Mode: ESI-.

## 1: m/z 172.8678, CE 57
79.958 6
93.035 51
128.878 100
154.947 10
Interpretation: Reads as inorganic or metal-containing ion. RT 63 s.

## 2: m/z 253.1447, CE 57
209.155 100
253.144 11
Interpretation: Likely formula C14H22O4 ([M-H]-, ion C14H21O4-). RT 64 s.
Ranked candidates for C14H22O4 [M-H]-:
  C=C1C(=O)OC(CCCCCCCC)C1C(=O)O 0.14
  other 0.86
Peak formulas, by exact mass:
  209.155 = C13H21O2-
  253.144 = C14H21O4- (precursor)

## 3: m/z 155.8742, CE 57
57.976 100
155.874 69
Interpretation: Reads as inorganic or metal-containing ion. RT 65 s.

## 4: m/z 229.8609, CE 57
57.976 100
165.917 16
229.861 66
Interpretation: Reads as inorganic or metal-containing ion. RT 66 s.

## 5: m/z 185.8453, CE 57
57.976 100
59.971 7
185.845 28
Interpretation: Reads as inorganic or metal-containing ion. This scan alone may not settle the call. RT 66 s.

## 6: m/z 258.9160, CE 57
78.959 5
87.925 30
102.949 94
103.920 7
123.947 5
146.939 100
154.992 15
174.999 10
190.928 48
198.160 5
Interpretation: Reads as inorganic or metal-containing ion. RT 63 s.

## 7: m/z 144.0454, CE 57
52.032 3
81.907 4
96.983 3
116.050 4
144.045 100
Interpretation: Likely formula C9H7NO ([M-H]-, ion C9H6NO-). RT 65 s.

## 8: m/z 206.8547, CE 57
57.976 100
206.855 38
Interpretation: Reads as inorganic or metal-containing ion. This scan alone may not settle the call. RT 66 s.

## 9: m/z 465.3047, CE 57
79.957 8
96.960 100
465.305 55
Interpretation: [M-H]- of C27H46O4S; best candidate, uncertain: cholesterol sulfate, CC(C)CCCC(C)C1CCC2C3CC=C4CC(OS(=O)(=O)O)CCC4(C)C3CCC12C. RT 66 s.
Ranked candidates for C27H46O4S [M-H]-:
  cholesterol sulfate, CC(C)CCCC(C)C1CCC2C3CC=C4CC(OS(=O)(=O)O)CCC4(C)C3CCC12C 0.52
  other 0.48
Peak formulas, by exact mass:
  96.960 = HO4S-
  465.305 = C27H45O4S- (precursor)

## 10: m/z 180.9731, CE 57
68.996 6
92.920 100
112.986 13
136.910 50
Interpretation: Best ion formula, uncertain: C3HF3NaO4-. This ion alone may not settle the call. Much of the strong signal is not assigned to this ion. The spectrum may be mixed. RT 64 s.

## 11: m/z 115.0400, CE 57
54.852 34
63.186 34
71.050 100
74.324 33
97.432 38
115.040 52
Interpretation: Ion formula C5H7O3-; adduct and structure open. This scan alone may not settle the call. RT 63 s.

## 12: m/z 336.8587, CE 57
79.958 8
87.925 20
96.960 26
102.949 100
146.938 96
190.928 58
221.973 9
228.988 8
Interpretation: Reads as inorganic or metal-containing ion. RT 63 s.

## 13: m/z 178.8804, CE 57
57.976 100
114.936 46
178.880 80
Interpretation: Reads as inorganic or metal-containing ion. RT 65 s.

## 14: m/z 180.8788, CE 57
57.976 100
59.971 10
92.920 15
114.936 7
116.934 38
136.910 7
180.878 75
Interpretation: Reads as inorganic or metal-containing ion. RT 66 s.

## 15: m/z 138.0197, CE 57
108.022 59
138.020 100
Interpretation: Ion formula C6H4NO3-; adduct and structure open. This scan alone may not settle the call. RT 63 s.

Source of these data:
Species: Homo sapiens
Mass spectrometer: Thermo Q Exactive HF hybrid Orbitrap
Time: 4 days
Treatment: mock infection (DMEM only)
Material: A549 cells
Strain: A549
Run details: genotype: Human
Title: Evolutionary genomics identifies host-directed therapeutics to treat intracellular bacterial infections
